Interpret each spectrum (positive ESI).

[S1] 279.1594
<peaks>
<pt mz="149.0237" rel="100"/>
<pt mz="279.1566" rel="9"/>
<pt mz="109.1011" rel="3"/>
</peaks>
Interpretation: Tentatively Dibutyl phthalate, CCCCOC(=O)c1ccccc1C(=O)OCCCC or a related isomer (C16H22O4, [M+H]+). Class: Benzene and substituted derivatives. Estimated probability 0.53. Retention time: 635 s.
Possible structures for C16H22O4 [M+H]+ (probability): Dibutyl phthalate, CCCCOC(=O)c1ccccc1C(=O)OCCCC, p=0.37 | Octyl hydrogen phthalate, CCCCCCCCOC(=O)c1ccccc1C(=O)O, p=0.05 | Diisobutyl phthalate, CC(C)COC(=O)c1ccccc1C(=O)OCC(C)C, p=0.05 | not listed, p=0.53

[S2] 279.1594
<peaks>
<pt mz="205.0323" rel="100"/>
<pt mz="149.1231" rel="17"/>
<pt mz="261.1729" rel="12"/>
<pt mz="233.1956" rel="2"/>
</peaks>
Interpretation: The ion is C16H23O4+. A better scan would help confirm this. Some main peaks are unassigned, so the spectrum may be mixed. Retention time: 635 s.

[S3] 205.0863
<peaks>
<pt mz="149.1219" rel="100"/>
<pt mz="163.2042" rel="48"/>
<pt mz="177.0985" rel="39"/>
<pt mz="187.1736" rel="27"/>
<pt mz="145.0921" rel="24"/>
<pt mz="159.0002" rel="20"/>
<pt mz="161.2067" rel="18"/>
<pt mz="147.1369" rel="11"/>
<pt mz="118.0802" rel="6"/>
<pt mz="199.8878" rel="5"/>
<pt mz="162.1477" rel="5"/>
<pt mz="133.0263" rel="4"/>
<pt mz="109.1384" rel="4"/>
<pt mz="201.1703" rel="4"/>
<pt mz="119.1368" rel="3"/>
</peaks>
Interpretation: Best ion formula, uncertain: C12H13O3+. A better scan would help confirm this. Some main peaks are unassigned, so the spectrum may be mixed. Retention time: 639 s.

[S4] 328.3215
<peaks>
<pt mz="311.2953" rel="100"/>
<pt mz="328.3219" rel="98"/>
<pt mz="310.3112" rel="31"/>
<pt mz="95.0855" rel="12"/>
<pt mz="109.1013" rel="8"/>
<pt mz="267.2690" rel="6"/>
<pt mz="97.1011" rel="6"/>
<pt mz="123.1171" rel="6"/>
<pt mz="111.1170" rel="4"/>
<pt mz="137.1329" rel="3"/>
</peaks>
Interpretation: Precursor loses NH3 to 311.2953, H2O to 310.3112. Main product ions: 311.2953 C20H39O2+, 310.3112 C20H40NO+, 267.2690 C18H35O+, 109.1013 C8H13+, 97.1011 C7H13+, 95.0855 C7H11+. [M+H]+ of C20H41NO2; probably NAE 18:0, CCCCCCCCCCCCCCCCCC(=O)NCCO or a near isomer. Class: Organonitrogen compounds. Estimated probability 0.70. Retention time: 642 s.
Possible structures for C20H41NO2 [M+H]+ (probability): NAE 18:0, CCCCCCCCCCCCCCCCCC(=O)NCCO, p=0.70 | not listed, p=0.30

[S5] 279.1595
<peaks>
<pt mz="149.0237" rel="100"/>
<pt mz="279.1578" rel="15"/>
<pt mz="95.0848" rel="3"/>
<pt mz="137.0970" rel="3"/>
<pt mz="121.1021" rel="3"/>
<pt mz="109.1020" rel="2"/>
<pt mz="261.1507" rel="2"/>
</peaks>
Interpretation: Tentatively Dibutyl phthalate, CCCCOC(=O)c1ccccc1C(=O)OCCCC or a related isomer (C16H22O4, [M+H]+). Estimated probability 0.51. Retention time: 642 s.
Possible structures for C16H22O4 [M+H]+ (probability): Dibutyl phthalate, CCCCOC(=O)c1ccccc1C(=O)OCCCC, p=0.51 | Diisobutyl phthalate, CC(C)COC(=O)c1ccccc1C(=O)OCC(C)C, p=0.07 | MEHP, CCCCC(CC)COC(=O)c1ccccc1C(=O)O, p=0.05 | not listed, p=0.37

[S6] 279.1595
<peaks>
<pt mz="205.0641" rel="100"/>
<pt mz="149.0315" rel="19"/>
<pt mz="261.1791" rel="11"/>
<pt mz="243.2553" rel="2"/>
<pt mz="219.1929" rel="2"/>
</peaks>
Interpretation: The ion is C16H23O4+. A better scan would help confirm this. Some main peaks are unassigned, so the spectrum may be mixed. Retention time: 643 s.

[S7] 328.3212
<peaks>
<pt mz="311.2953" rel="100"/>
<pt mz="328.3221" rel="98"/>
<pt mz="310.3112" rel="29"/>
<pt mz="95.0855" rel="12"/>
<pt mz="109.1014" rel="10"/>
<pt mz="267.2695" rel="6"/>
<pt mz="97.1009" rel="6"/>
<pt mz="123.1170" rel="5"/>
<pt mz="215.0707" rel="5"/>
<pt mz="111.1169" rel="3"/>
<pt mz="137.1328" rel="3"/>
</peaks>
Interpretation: Precursor loses NH3 to 311.2953, H2O to 310.3112. Peaks explained: 311.2953 C20H39O2+, 310.3112 C20H40NO+, 109.1014 C8H13+, 95.0855 C7H11+. [M+H]+ of C20H41NO2; probably NAE 18:0, CCCCCCCCCCCCCCCCCC(=O)NCCO or a near isomer. Estimated probability 0.70. Retention time: 651 s.
Possible structures for C20H41NO2 [M+H]+ (probability): NAE 18:0, CCCCCCCCCCCCCCCCCC(=O)NCCO, p=0.70 | not listed, p=0.30

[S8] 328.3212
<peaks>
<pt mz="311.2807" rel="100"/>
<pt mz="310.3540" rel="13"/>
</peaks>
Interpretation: The ion is C20H42NO2+. Retention time: 652 s.

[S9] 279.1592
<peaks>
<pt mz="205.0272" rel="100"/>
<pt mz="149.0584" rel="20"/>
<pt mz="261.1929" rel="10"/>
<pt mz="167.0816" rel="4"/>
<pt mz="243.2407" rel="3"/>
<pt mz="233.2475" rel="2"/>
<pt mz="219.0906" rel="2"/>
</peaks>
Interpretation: The ion is C16H23O4+. A better scan would help confirm this. Some main peaks are unassigned, so the spectrum may be mixed. Retention time: 653 s.

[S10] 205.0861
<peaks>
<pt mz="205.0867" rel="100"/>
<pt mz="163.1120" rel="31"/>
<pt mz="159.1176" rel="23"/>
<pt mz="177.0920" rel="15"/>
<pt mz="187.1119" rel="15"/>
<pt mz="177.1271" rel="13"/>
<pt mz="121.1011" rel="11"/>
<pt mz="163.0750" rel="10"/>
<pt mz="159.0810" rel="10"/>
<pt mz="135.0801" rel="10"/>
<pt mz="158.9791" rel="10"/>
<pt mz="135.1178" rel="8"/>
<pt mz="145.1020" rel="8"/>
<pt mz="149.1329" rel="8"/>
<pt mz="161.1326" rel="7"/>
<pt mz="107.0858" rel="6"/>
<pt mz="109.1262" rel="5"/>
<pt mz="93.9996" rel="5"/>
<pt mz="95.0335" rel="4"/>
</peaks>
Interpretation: Precursor loses CO to 177.0920, C2H2O to 163.0750, CH2O2 to 159.0810. Best ion formula, uncertain: C12H13O3+. A better scan would help confirm this. Retention time: 653 s.

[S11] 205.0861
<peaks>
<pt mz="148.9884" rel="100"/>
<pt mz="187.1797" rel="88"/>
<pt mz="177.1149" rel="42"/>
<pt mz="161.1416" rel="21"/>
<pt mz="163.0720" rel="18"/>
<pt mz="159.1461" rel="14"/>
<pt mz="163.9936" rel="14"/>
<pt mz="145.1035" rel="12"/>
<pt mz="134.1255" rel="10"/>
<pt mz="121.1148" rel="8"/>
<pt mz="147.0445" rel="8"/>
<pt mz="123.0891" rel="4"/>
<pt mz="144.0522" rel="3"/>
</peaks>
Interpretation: Best ion formula, uncertain: C12H13O3+. A better scan would help confirm this. Some main peaks are unassigned, so the spectrum may be mixed. Retention time: 654 s.

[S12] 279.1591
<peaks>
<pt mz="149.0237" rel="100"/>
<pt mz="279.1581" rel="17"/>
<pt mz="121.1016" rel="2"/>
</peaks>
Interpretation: Tentatively Dibutyl phthalate, CCCCOC(=O)c1ccccc1C(=O)OCCCC or a related isomer (C16H22O4, [M+H]+). Estimated probability 0.52. Retention time: 664 s.
Possible structures for C16H22O4 [M+H]+ (probability): Dibutyl phthalate, CCCCOC(=O)c1ccccc1C(=O)OCCCC, p=0.52 | Diisobutyl phthalate, CC(C)COC(=O)c1ccccc1C(=O)OCC(C)C, p=0.07 | MEHP, CCCCC(CC)COC(=O)c1ccccc1C(=O)O, p=0.05 | not listed, p=0.36

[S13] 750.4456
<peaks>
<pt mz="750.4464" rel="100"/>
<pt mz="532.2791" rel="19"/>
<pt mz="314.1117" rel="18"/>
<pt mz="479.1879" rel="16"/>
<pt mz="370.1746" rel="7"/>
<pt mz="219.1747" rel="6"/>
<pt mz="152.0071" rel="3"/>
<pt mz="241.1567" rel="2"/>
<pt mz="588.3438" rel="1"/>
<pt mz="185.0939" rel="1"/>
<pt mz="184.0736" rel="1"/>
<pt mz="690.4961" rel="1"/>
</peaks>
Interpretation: Peaks explained: 532.2791 C29H39N3NaO5+, 370.1746 C18H25N3NaO4+, 314.1117 C14H17N3NaO4+, 241.1567 C15H22NaO+, 219.1747 C15H23O+, 152.0071 C3H3N3NaO3+. Ion C44H61N3NaO6+, likely [M+Na]+ of C44H61N3O6; structure open. Estimated probability 0.84. Retention time: 665 s.
Possible structures for C44H61N3O6 [M+Na]+ (probability): CC(C)(C)c1cc(Cn2c(=O)n(Cc3cc(C(C)(C)C)c(O)c(C(C)(C)C)c3)c(=O)n(Cc3cc(C(C)(C)C)c(O)c(C(C)(C)C)c3)c2=O)ccc1O, p=0.24 | CCCCc1cc(O)ccc1Cn1c(=O)n(Cc2cc(CCCC)c(O)c(CCCC)c2)c(=O)n(Cc2cc(CCCC)c(O)c(CCCC)c2)c1=O, p=0.03 | not listed, p=0.73

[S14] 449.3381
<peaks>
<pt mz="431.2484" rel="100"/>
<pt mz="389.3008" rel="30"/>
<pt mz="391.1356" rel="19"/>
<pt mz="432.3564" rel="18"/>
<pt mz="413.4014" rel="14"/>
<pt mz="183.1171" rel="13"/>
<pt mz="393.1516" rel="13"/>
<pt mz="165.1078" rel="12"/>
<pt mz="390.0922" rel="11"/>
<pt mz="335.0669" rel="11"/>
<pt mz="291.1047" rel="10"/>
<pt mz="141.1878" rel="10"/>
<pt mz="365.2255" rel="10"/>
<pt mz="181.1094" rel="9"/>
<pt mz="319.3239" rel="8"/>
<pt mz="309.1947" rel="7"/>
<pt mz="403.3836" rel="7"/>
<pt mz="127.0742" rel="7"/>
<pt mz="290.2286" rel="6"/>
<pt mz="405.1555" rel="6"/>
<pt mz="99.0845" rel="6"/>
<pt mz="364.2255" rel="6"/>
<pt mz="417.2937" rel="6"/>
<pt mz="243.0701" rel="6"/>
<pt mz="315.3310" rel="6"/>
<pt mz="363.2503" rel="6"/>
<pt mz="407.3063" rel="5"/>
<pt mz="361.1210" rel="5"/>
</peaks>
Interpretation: Best ion formula, uncertain: C26H45N2O4+. A better scan would help confirm this. Retention time: 672 s.

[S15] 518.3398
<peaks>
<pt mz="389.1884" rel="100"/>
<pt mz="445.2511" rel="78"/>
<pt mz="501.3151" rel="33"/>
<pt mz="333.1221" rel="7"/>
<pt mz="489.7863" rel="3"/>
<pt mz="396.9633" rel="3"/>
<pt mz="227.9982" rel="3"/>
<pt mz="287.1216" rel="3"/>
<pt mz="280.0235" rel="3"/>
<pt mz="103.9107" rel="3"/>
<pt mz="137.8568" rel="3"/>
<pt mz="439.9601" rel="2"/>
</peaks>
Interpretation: Best ion formula, uncertain: C30H49NO4P+. This ion alone may not settle the call. Estimated probability 0.72. Retention time: 677 s.

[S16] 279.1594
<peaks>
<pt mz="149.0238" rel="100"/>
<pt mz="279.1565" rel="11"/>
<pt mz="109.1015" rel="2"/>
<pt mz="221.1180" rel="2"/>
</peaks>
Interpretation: Tentatively Dibutyl phthalate, CCCCOC(=O)c1ccccc1C(=O)OCCCC or a related isomer (C16H22O4, [M+H]+). Class: Benzene and substituted derivatives. Estimated probability 0.52. Retention time: 684 s.
Possible structures for C16H22O4 [M+H]+ (probability): Dibutyl phthalate, CCCCOC(=O)c1ccccc1C(=O)OCCCC, p=0.52 | Diisobutyl phthalate, CC(C)COC(=O)c1ccccc1C(=O)OCC(C)C, p=0.09 | Octyl hydrogen phthalate, CCCCCCCCOC(=O)c1ccccc1C(=O)O, p=0.06 | not listed, p=0.33

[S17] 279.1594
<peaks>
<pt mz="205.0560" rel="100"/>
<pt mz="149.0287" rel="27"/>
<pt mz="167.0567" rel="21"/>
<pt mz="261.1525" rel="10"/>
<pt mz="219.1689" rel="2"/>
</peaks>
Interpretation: Ion C16H23O4+, likely [M+H]+ of C16H22O4; structure open. Some main peaks are unassigned, so the spectrum may be mixed. Retention time: 685 s.

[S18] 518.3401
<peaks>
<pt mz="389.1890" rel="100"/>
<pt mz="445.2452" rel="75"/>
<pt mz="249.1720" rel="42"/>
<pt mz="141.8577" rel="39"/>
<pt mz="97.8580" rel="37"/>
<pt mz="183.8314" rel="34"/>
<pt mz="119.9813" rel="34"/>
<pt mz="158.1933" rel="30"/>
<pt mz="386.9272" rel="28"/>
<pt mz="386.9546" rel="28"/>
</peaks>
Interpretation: Best ion formula, uncertain: C30H49NO4P+. This ion alone may not settle the call. Retention time: 688 s.

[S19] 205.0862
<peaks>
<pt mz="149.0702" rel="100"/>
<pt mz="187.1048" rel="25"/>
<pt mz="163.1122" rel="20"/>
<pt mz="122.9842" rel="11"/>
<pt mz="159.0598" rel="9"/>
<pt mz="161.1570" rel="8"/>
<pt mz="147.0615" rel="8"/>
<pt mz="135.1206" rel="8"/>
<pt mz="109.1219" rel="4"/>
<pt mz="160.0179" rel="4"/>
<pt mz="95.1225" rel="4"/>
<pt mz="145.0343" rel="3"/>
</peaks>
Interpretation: Best ion formula, uncertain: C12H13O3+. A better scan would help confirm this. Some main peaks are unassigned, so the spectrum may be mixed. Retention time: 693 s.

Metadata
Sample origin: Homo sapiens
Mass spectrometer: LTQ Velos ETD
Sample: material: cerebrospinal fluid; clinical group: reference population (no known metabolic disease); method: lipidomics LC-MS/MS positive mode
Data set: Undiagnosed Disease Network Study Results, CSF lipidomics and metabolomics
